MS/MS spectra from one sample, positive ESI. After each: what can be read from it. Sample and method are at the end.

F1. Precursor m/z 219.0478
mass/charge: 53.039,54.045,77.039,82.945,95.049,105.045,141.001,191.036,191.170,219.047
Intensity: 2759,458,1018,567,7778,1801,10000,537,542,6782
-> Likely Diphenylsulfone, O=S(=O)(c1ccccc1)c1ccccc1 (C12H10O2S, [M+H]+). Likely class: Benzene and substituted derivatives. (p = 0.90). tR 4.8 min.
Ranked candidates for C12H10O2S [M+H]+: Diphenylsulfone, O=S(=O)(c1ccccc1)c1ccccc1: 90% | other: 10%
Annotated peaks: 53.039: C4H5+ | 77.039: C6H5+ phenyl | 95.049: C6H7O+ | 141.001: C6H5O2S+ from *S(=O)(=O)c1ccccc1 | 219.047: C12H11O2S+ (precursor)

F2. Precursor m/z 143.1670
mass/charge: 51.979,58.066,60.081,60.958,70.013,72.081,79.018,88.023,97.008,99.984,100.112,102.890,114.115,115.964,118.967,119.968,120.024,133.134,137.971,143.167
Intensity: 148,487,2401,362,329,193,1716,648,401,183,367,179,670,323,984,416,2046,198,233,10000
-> Low-mass fragments fit 100.112 C6H14N+, 72.081 C4H10N+. tR 4.9 min.

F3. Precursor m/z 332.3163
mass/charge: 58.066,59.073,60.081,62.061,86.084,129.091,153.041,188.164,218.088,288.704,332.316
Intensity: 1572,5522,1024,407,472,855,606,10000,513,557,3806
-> Tentative composition C19H42NO3+. (p = 0.89). tR 4.9 min.
Annotated peaks: 58.066: C3H8N+ | 60.081: C3H10N+ | 62.061: C2H8NO+ | 129.091: C7H13O2+ | 188.164: C10H22NO2+ | 332.316: C19H42NO3+ (precursor)

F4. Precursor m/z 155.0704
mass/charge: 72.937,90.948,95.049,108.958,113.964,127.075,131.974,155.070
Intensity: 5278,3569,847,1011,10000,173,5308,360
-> Composition C8H11O3+; not identified further. Much of the strong signal is not assigned to this ion. tR 5.0 min.

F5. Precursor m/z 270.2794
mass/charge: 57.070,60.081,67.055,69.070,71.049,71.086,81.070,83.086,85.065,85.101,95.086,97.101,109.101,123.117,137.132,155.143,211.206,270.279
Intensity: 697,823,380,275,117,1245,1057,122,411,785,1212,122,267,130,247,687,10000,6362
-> [M]+ of C17H36NO; best candidate, uncertain: trimethyl(5-oxotetradecyl)azanium, CCCCCCCCCC(=O)CCCC[N+](C)(C)C. (p = 0.55). tR 5.1 min.
Ranked candidates for C17H36NO [M]+: trimethyl(5-oxotetradecyl)azanium, CCCCCCCCCC(=O)CCCC[N+](C)(C)C: 55% | other: 45%
Annotated peaks: 57.070: C4H9+ | 60.081: C3H10N+ | 71.086: C5H11+ | 81.070: C6H9+ | 85.065: C5H9O+ | 85.101: C6H13+ | 95.086: C7H11+ | 155.143: C10H19O+ | 211.206: C14H27O+ (loss of C3H9N) | 270.279: C17H36NO+ (precursor)

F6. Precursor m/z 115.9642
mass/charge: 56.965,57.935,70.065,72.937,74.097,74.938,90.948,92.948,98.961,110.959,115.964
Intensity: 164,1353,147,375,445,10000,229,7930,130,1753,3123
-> Likely inorganic or metal-containing ion. (p = 0.80). tR 5.1 min.

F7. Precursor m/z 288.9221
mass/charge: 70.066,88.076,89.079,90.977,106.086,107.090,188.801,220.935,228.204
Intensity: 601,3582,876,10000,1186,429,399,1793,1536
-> Likely inorganic or metal-containing ion. (p = 0.80). tR 5.3 min.

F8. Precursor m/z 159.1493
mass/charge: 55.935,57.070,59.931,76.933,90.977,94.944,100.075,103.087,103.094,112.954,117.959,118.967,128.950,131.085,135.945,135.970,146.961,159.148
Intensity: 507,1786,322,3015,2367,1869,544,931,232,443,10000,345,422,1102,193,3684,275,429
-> Composition C8H19N2O+; not identified further. This scan alone may not settle the call. Much of the strong signal is not assigned to this ion. tR 5.3 min.

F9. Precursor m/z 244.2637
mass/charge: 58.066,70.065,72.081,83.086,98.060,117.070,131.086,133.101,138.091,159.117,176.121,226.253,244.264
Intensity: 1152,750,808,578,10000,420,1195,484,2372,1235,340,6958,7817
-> Ion C15H34NO+, likely [M+H]+ of C15H33NO; structure open. tR 5.3 min.

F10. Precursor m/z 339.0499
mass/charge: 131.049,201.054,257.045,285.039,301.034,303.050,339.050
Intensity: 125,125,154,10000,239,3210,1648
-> Tentative composition C18H11O7+. (p = 0.89). tR 5.4 min.
Annotated peaks: 285.039: C15H9O6+ (loss of C3H2O) | 339.050: C18H11O7+ (precursor)

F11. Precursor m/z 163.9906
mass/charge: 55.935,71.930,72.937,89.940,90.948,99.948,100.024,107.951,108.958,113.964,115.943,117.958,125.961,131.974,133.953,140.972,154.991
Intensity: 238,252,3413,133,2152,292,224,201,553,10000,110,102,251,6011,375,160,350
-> Likely inorganic or metal-containing ion. (p = 0.80). tR 5.4 min.

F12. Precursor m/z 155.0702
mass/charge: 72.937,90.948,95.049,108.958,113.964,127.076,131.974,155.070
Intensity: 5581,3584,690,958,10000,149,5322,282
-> Composition C8H11O3+; not identified further. Much of the strong signal is not assigned to this ion. tR 5.4 min.

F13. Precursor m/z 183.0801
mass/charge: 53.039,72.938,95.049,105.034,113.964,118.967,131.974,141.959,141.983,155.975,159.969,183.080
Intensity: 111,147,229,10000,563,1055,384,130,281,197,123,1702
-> Likely Benzophenone, O=C(c1ccccc1)c1ccccc1 (C13H10O, [M+H]+). (p = 0.88). tR 5.4 min.
Ranked candidates for C13H10O [M+H]+: Benzophenone, O=C(c1ccccc1)c1ccccc1: 88% | other: 12%
Annotated peaks: 105.034: C7H5O+ benzoyl | 183.080: C13H11O+ (precursor)

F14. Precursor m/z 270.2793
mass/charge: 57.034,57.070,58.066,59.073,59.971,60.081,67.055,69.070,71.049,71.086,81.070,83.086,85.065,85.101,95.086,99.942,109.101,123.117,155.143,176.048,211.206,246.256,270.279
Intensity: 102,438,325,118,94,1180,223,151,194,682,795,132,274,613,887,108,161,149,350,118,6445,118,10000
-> [M]+ of C17H36NO; best candidate, uncertain: trimethyl(5-oxotetradecyl)azanium, CCCCCCCCCC(=O)CCCC[N+](C)(C)C. (p = 0.55). tR 5.4 min.
Ranked candidates for C17H36NO [M]+: trimethyl(5-oxotetradecyl)azanium, CCCCCCCCCC(=O)CCCC[N+](C)(C)C: 55% | other: 45%
Annotated peaks: 57.070: C4H9+ | 58.066: C3H8N+ | 60.081: C3H10N+ | 71.086: C5H11+ | 81.070: C6H9+ | 85.065: C5H9O+ | 85.101: C6H13+ | 95.086: C7H11+ | 155.143: C10H19O+ | 211.206: C14H27O+ (loss of C3H9N) | 270.279: C17H36NO+ (precursor)

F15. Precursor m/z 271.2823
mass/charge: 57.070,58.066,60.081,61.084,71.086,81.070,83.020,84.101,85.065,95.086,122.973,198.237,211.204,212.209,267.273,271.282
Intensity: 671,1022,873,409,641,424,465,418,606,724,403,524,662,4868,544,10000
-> Tentative composition C17H36NO+. The selected precursor is its M+1 isotope peak. tR 5.4 min.

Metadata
Source given for the study: environmental samples
Acquired on: Q Exactive
Method: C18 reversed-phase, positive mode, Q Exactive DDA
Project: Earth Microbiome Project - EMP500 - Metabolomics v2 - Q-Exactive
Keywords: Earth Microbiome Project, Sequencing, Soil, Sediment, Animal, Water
